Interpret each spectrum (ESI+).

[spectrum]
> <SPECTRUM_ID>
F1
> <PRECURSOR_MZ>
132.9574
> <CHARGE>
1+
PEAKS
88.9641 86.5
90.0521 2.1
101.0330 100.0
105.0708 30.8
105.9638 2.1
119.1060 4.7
Likely inorganic or metal-containing ion. A better scan would help confirm this. Observed at 11.6 min.

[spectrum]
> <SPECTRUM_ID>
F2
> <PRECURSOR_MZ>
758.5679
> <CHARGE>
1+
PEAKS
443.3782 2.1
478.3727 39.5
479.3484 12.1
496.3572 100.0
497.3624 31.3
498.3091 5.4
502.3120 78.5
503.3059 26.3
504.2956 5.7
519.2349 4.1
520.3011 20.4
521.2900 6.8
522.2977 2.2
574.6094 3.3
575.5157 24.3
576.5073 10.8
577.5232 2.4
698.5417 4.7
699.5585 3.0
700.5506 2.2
Tentative composition C42H81NO8P+. A better scan would help confirm this. Observed at 11.6 min.

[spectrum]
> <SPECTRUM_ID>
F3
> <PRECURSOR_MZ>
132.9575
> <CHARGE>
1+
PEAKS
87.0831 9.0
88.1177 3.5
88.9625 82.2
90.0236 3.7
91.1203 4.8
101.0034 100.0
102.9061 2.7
Likely inorganic or metal-containing ion. A better scan would help confirm this. Observed at 11.6 min.

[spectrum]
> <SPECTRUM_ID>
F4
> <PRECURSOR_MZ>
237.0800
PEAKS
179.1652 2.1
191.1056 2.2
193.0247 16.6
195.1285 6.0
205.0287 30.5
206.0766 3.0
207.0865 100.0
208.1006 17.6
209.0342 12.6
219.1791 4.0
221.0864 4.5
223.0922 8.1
Likely siloxane background ion. A better scan would help confirm this. Observed at 11.6 min.

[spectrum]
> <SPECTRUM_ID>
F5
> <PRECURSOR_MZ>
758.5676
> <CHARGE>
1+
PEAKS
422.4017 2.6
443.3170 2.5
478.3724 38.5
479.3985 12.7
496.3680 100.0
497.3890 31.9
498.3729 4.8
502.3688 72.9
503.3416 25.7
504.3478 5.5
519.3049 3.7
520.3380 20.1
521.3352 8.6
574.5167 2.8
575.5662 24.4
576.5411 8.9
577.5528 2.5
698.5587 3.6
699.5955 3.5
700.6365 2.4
Tentative composition C42H81NO8P+. A better scan would help confirm this. Observed at 11.7 min.
Fragment ions: m/z 502.3688 C27H53NO5P+; m/z 520.3380 C26H51NO7P+

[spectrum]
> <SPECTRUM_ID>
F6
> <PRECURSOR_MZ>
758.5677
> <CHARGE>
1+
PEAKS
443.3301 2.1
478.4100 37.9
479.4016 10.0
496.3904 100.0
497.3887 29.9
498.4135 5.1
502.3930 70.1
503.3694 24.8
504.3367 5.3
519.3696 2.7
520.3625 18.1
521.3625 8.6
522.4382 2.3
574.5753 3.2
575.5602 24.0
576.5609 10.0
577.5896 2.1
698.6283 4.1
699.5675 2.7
Tentative composition C42H81NO8P+. A better scan would help confirm this. Observed at 11.6 min.
Fragment ions: m/z 496.3904 C29H55NO3P+; m/z 498.4135 C29H56NO5+; m/z 521.3625 C27H54O7P+

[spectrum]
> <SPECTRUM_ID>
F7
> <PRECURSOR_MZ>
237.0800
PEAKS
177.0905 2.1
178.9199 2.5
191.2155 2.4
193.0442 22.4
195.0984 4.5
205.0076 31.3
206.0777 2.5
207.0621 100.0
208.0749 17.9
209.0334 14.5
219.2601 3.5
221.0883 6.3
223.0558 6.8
Likely siloxane background ion. A better scan would help confirm this. Observed at 11.6 min.

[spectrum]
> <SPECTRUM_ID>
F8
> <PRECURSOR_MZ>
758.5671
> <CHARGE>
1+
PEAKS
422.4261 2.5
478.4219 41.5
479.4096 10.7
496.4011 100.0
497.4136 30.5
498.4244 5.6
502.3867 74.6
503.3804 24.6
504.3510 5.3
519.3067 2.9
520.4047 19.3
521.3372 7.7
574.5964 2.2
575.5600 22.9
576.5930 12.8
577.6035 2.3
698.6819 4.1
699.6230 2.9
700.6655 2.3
Tentative composition C42H81NO8P+. A better scan would help confirm this. Observed at 11.6 min.
Fragment ions: m/z 479.4096 C30H55O4+; m/z 496.4011 C29H54NO5+; m/z 497.4136 C30H58O3P+

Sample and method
Source: Homo sapiens
Instrument: LTQ Orbitrap Velos (Thermo Scientific)
Material: maternal plasma
Data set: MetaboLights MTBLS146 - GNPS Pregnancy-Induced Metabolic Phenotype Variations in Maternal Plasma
